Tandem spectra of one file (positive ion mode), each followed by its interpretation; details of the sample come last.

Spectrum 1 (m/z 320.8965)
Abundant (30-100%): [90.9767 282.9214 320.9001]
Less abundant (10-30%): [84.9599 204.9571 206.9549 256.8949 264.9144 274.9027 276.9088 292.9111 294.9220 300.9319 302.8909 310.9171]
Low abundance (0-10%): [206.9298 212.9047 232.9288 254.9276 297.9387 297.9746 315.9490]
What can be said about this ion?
Likely inorganic or metal-containing ion. It comes off at 0.6 min.

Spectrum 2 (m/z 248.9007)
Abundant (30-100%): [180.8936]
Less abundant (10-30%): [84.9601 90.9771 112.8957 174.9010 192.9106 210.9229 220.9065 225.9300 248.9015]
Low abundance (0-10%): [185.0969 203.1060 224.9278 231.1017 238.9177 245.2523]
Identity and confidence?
Likely inorganic or metal-containing ion. It comes off at 0.6 min.

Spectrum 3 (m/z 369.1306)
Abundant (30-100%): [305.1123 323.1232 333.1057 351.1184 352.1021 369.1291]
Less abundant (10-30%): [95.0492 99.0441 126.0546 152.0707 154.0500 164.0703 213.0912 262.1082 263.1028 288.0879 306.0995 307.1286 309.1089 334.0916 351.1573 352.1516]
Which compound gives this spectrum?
Likely formula C16H20N2O8 ([M+H]+, ion C16H21N2O8+). A better scan would help confirm this. It comes off at 1.3 min.
Assigned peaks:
  95.0492 C6H7O+
  99.0441 C5H7O2+
  126.0546 C6H8NO2+
  152.0707 C8H10NO2+
  154.0500 C7H8NO3+
  164.0703 C9H10NO2+
  213.0912 C14H13O2+
  262.1082 C14H16NO4+
  263.1028 C13H15N2O4+
  288.0879 C15H14NO5+ loss of CH7NO3
  307.1286 C15H19N2O5+ loss of CH2O3
  309.1089 C14H17N2O6+ loss of C2H4O2
  323.1232 C15H19N2O6+ loss of CH2O2
  334.0916 C16H16NO7+ loss of H2O + NH3
  351.1184 C16H19N2O7+ loss of H2O
  352.1021 C16H18NO8+ loss of NH3
  369.1291 C16H21N2O8+ (precursor)

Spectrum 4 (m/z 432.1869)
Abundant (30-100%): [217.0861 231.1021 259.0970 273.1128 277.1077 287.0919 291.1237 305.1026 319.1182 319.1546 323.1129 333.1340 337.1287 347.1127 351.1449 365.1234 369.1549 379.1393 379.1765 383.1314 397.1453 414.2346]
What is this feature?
Likely formula C19H26O10 ([M+NH4]+, ion C19H30NO10+). It comes off at 6.0 min.
Assigned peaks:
  217.0861 C13H13O3+
  231.1021 C14H15O3+
  273.1128 C16H17O4+
  287.0919 C16H15O5+
  291.1237 C16H19O5+
  305.1026 C16H17O6+
  319.1182 C17H19O6+
  319.1546 C18H23O5+
  323.1129 C16H19O7+
  333.1340 C18H21O6+ loss of CH9NO4
  337.1287 C17H21O7+ loss of C2H9NO3
  347.1127 C18H19O7+ loss of CH11NO3
  351.1449 C18H23O7+ loss of CH7NO3
  365.1234 C18H21O8+ loss of CH9NO2
  369.1549 C18H25O8+ loss of CH5NO2
  379.1393 C19H23O8+ loss of 2 H2O + NH3

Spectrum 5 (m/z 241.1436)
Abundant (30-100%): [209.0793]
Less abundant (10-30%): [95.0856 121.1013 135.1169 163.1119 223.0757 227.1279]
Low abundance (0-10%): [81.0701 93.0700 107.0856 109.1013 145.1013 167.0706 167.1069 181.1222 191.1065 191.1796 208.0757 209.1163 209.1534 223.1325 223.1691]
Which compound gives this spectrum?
Likely formula C13H20O4 ([M+H]+, ion C13H21O4+). It comes off at 8.8 min.

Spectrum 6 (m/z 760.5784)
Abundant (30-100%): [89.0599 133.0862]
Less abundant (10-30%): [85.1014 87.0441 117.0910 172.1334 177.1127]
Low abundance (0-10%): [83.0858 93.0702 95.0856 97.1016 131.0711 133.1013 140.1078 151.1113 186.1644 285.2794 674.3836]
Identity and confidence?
Best ion formula, uncertain: C38H82NO13+. Likely class: Organooxygen compounds. It comes off at 11.4 min.
Assigned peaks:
  83.0858 C6H11+
  85.1014 C6H13+
  87.0441 C4H7O2+
  89.0599 C4H9O2+
  93.0702 C7H9+
  95.0856 C7H11+
  97.1016 C7H13+
  117.0910 C6H13O2+
  131.0711 C6H11O3+
  133.0862 C6H13O3+
  133.1013 C10H13+
  151.1113 C10H15O+
  172.1334 C9H18NO2+
  177.1127 C8H17O4+
  285.2794 C18H37O2+

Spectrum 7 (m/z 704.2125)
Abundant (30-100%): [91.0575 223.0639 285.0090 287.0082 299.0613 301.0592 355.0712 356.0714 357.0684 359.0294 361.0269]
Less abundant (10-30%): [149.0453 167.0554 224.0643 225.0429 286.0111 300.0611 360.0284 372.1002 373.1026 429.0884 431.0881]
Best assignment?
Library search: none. Formula: undetermined. It comes off at 12.2 min.

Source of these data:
Source given for the study: environmental samples
Instrument: Q Exactive
Study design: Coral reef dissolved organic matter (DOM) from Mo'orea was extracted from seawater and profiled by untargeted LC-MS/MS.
Method: Q Exactive LC-MS/MS, PPL extract
Material: seawater DOM (PPL extract)
Setting: coral reef, Mo'orea
Dataset: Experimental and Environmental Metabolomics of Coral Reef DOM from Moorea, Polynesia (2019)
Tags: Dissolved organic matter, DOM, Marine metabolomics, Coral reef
